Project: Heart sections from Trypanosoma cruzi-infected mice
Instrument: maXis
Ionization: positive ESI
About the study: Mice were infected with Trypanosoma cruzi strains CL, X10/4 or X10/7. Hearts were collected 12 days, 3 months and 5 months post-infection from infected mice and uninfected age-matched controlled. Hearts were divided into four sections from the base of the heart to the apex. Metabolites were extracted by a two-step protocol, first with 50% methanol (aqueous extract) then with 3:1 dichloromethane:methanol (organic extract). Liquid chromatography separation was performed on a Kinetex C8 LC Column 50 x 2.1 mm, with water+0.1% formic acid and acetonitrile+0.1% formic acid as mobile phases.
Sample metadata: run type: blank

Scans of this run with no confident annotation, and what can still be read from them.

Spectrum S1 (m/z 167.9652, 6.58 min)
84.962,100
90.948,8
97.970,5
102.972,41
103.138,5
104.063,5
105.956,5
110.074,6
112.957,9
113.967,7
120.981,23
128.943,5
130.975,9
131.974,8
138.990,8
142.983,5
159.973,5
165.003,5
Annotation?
Reads as inorganic or metal-containing ion.

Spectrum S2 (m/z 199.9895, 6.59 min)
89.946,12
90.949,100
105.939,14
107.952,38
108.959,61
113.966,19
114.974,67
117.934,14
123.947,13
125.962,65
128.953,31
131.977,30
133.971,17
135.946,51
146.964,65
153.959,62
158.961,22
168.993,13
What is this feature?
Reads as inorganic or metal-containing ion. A better scan would help confirm this.

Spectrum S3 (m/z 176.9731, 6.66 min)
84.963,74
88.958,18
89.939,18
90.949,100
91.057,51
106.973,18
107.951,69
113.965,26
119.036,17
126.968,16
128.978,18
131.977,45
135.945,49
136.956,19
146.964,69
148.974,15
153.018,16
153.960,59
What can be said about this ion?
Reads as inorganic or metal-containing ion. A better scan would help confirm this.

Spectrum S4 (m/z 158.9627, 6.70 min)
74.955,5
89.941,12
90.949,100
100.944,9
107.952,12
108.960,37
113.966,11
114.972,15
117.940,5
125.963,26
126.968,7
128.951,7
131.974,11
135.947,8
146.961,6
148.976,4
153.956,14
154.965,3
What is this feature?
Reads as inorganic or metal-containing ion.

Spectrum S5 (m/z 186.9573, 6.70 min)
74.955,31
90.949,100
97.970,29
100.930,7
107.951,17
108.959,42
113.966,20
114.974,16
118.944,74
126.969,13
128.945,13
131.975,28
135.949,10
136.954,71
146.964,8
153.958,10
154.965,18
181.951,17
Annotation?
Reads as inorganic or metal-containing ion.

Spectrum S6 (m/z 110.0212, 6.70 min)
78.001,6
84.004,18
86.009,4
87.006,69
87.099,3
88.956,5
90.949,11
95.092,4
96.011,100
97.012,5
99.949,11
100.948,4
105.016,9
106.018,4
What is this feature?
Probably not a sample metabolite as such: magnesium adduct ion, MgC2H4N3O+. A better scan would help confirm this.

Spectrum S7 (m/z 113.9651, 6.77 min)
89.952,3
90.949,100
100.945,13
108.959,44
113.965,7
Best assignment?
Probably not a sample metabolite as such: iron adduct ion, FeC2H4NO+.

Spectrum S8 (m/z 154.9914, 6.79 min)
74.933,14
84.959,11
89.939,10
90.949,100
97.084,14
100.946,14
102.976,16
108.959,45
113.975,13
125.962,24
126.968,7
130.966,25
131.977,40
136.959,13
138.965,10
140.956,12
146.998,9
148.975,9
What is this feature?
Reads as inorganic or metal-containing ion. A better scan would help confirm this.

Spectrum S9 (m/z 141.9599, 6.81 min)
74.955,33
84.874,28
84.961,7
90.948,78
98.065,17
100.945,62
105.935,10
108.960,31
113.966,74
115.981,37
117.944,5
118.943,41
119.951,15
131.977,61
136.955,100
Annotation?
Reads as inorganic or metal-containing ion.

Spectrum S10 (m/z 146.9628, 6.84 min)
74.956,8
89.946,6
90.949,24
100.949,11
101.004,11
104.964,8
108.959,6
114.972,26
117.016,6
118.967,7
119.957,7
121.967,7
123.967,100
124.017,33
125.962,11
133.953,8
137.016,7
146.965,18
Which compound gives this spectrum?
Reads as inorganic or metal-containing ion. A better scan would help confirm this.

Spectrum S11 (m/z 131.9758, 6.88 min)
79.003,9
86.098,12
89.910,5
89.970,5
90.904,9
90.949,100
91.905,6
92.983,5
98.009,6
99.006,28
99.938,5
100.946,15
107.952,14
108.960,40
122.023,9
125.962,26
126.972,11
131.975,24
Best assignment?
Reads as inorganic or metal-containing ion.

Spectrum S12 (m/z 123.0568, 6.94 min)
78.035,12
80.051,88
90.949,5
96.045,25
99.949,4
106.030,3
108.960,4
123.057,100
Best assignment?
Precursor loses HCN to 96.045, HNCO to 80.051, CH3NO to 78.035.

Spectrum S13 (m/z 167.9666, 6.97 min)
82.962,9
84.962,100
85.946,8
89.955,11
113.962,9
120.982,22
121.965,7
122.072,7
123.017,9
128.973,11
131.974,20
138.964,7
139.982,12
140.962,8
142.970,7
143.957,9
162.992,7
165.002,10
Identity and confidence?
Reads as inorganic or metal-containing ion. A better scan would help confirm this.

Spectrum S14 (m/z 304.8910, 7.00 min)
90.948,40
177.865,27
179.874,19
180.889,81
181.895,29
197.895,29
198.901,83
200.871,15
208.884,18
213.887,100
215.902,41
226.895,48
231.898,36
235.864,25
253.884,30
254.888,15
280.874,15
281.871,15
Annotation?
Best ion formula, uncertain: C6H3BrNaO8+. Much of the strong signal is not assigned to this ion.

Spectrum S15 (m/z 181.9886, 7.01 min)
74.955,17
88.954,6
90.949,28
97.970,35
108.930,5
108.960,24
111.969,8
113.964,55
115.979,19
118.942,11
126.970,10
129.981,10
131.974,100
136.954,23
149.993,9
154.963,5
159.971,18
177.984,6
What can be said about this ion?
Reads as inorganic or metal-containing ion.
